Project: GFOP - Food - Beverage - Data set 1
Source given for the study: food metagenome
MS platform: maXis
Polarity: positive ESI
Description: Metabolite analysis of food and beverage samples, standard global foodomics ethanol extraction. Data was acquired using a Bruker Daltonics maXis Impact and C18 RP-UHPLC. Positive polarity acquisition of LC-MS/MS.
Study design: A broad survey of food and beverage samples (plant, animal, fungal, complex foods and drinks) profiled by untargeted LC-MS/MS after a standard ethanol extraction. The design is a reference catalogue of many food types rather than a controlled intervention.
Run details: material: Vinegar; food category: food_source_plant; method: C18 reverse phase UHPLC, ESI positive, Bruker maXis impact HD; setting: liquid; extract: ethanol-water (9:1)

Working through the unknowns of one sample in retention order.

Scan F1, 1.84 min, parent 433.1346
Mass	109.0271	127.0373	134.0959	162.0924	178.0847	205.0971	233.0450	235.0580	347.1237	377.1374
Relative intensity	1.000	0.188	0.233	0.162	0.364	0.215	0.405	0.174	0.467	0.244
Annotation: Neutral losses: C12H20O10 to 109.0271. By mass alone: 134.0959 C9H12N+.

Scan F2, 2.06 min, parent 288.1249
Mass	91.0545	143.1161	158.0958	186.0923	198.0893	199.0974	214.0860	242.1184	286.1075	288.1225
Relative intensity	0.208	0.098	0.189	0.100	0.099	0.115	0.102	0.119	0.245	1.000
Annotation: Likely formula C16H17NO4 ([M+H]+, ion C16H18NO4+). This scan alone may not settle the call. (p = 0.74).
Ranked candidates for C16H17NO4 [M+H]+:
  0.16 Noroxymorphone, O=C1CCC2(O)C3Cc4ccc(O)c5c4C2(CCN3)C1O5
  0.03 flexinine, OC1CC2N3CCC2(c2cc4c(cc2C3)OCO4)C2OC12
  0.81 other
Fragment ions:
  288.1225 C16H18NO4+ (precursor)
  242.1184 C15H16NO2+ (loss of CH2O2)
  214.0860 C13H12NO2+ (loss of C3H6O2)
  198.0893 C13H12NO+ (loss of C3H6O3)
  158.0958 C11H12N+ (loss of C5H6O4)
  91.0545 C7H7+ (loss of C9H11NO4)

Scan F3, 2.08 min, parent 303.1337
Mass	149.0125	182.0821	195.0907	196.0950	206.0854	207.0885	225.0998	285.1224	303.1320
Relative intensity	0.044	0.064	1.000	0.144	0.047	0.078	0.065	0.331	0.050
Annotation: Tentatively Aspergillspin B, OCC(O)C(O)CC(O)c1nccc2c1[nH]c1ccccc12 (C16H18N2O4, [M+H]+). Likely class: Harmala alkaloids. (p = 0.61).
Ranked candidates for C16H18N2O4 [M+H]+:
  0.61 Aspergillspin B, OCC(O)C(O)CC(O)c1nccc2c1[nH]c1ccccc12
  0.39 other
Fragment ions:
  303.1320 C16H19N2O4+ (precursor)
  285.1224 C16H17N2O3+ (loss of H2O)
  225.0998 C14H13N2O+ (loss of C2H6O3)
  195.0907 C13H11N2+ (loss of C3H8O4)

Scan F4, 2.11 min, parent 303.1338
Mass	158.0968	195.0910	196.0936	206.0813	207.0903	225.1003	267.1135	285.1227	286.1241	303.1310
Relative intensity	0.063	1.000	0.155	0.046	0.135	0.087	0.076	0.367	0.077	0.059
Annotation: Tentatively Aspergillspin B, OCC(O)C(O)CC(O)c1nccc2c1[nH]c1ccccc12 (C16H18N2O4, [M+H]+). Likely class: Harmala alkaloids. (p = 0.61).
Ranked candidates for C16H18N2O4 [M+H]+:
  0.61 Aspergillspin B, OCC(O)C(O)CC(O)c1nccc2c1[nH]c1ccccc12
  0.39 other
Fragment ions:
  303.1310 C16H19N2O4+ (precursor)
  285.1227 C16H17N2O3+ (loss of H2O)
  267.1135 C16H15N2O2+ (loss of 2 H2O)
  225.1003 C14H13N2O+ (loss of C2H6O3)
  207.0903 C14H11N2+ (loss of C2H8O4)
  206.0813 C11H12NO3+ (loss of C5H7NO)
  195.0910 C13H11N2+ (loss of C3H8O4)
  158.0968 C11H12N+ (loss of C5H7NO4)

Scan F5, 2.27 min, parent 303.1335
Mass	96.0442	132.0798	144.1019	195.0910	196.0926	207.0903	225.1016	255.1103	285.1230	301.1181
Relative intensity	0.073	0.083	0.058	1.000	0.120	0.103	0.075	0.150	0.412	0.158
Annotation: Tentatively Aspergillspin B, OCC(O)C(O)CC(O)c1nccc2c1[nH]c1ccccc12 (C16H18N2O4, [M+H]+). Likely class: Harmala alkaloids. (p = 0.59).
Ranked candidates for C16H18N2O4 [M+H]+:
  0.59 Aspergillspin B, OCC(O)C(O)CC(O)c1nccc2c1[nH]c1ccccc12
  0.41 other
Fragment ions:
  285.1230 C16H17N2O3+ (loss of H2O)
  255.1103 C15H15N2O2+ (loss of CH4O2)
  225.1016 C14H13N2O+ (loss of C2H6O3)
  207.0903 C14H11N2+ (loss of C2H8O4)
  195.0910 C13H11N2+ (loss of C3H8O4)
  144.1019 C7H14NO2+ (loss of C9H5NO2)
  132.0798 C9H10N+ (loss of C7H9NO4)
  96.0442 C5H6NO+

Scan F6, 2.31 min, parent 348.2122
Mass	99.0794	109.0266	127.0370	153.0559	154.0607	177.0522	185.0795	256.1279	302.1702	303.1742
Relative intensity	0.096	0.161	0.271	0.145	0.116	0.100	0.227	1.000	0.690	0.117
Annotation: Tentative formulas, best first: C15H30N3O6+ 0.10. Neutral losses: C2H6O to 302.1702.

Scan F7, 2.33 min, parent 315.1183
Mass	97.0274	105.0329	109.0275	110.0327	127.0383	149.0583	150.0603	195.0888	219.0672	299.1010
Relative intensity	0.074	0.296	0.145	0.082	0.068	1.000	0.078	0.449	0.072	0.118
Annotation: Tentative formulas, best first: C13H19N2O7+ 0.34.

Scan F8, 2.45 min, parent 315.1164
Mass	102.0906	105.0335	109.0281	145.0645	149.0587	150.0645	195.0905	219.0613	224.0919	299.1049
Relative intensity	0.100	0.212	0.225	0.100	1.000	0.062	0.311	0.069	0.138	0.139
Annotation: Tentative formulas, best first: C17H19N2O2S+ 0.66. The first would be C17H18N2O2S as [M+H]+. Assuming C17H19N2O2S+: main product ions: 195.0905 C13H11N2+, 149.0587 C9H9O2+, 145.0645 C10H9O+, 109.0281 C6H5O2+, 105.0335 C7H5O+, 102.0906 C5H12NO+.

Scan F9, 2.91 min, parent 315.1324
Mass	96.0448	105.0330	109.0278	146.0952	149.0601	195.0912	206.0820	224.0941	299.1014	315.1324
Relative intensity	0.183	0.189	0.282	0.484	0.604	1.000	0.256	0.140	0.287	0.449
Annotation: Ion formula probably C17H19N2O4+. (p = 0.51).
Fragment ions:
  315.1324 C17H19N2O4+ (precursor)
  299.1014 C16H15N2O4+ (loss of CH4)
  195.0912 C13H11N2+ (loss of C4H8O4)
  149.0601 C9H9O2+ (loss of C8H10N2O2)
  146.0952 C10H12N+ (loss of C7H7NO4)
  109.0278 C6H5O2+
  105.0330 C7H5O+
  96.0448 C5H6NO+

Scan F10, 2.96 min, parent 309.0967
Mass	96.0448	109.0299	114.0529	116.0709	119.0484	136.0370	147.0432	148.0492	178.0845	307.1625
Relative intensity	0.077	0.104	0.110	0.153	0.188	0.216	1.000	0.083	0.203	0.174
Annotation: Tentative formulas, best first: C16H13N4O3+ 0.10. Neutral losses: C6H10O5 to 147.0432. By mass alone: 116.0709 C5H10NO2+, 96.0448 C5H6NO+.

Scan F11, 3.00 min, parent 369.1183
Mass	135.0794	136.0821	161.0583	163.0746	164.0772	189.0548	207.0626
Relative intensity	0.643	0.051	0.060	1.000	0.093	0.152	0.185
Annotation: Likely formula C17H22O10 ([M+H-H2O]+, ion C17H21O9+). Likely class: Cinnamic acids and derivatives. This scan alone may not settle the call. (p = 0.76).
Ranked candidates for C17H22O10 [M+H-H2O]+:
  0.13 COc1cc(C=CC(=O)OCC2OC(O)C(O)C(O)C2O)cc(OC)c1O
  0.13 Sinapoylhexoside, COc1cc(C=CC(=O)OC2OC(CO)C(O)C(O)C2O)cc(OC)c1O
  0.05 COc1cc(C=CC(=O)OCC(O)C(O)C(O)C(O)C=O)cc(OC)c1O
  0.69 other
Fragment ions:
  207.0626 C11H11O4+ (loss of C6H10O5)
  189.0548 C11H9O3+ (loss of C6H12O6)
  163.0746 C10H11O2+
  161.0583 C10H9O2+
  135.0794 C9H11O+

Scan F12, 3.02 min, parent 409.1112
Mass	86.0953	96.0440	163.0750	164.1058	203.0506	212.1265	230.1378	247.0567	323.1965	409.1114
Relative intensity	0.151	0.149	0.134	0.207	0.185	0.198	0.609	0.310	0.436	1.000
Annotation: Neutral losses: C6H10O5 to 247.0567. By mass alone: 86.0953 C5H12N+. Often a marker: 86.0953 (leucine or isoleucine immonium); isomers are possible.

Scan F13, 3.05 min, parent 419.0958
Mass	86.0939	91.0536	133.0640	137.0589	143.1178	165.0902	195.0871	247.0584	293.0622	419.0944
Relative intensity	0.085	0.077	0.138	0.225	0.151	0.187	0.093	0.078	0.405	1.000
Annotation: Ion formula probably C20H19O10+. This scan alone may not settle the call. (p = 0.88).
Fragment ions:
  419.0944 C20H19O10+ (precursor)
  293.0622 C14H13O7+ (loss of C6H6O3)
  247.0584 C13H11O5+ (loss of C7H8O5)
  165.0902 C10H13O2+
  137.0589 C8H9O2+
  133.0640 C9H9O+
  91.0536 C7H7+

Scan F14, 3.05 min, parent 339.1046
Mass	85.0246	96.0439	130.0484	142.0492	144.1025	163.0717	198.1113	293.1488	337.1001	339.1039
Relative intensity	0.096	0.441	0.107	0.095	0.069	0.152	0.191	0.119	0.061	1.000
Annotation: Neutral losses: C6H8O6 to 163.0717. By mass alone: 144.1025 C7H14NO2+, 142.0492 C6H8NO3+.

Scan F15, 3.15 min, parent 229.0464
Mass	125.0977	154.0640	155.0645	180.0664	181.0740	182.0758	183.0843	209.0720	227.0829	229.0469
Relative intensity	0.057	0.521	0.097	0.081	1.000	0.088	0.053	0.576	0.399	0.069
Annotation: Composition C11H10NaO4+; not identified further. This ion alone may not settle the call. Some main peaks are unassigned, so the spectrum may be mixed.
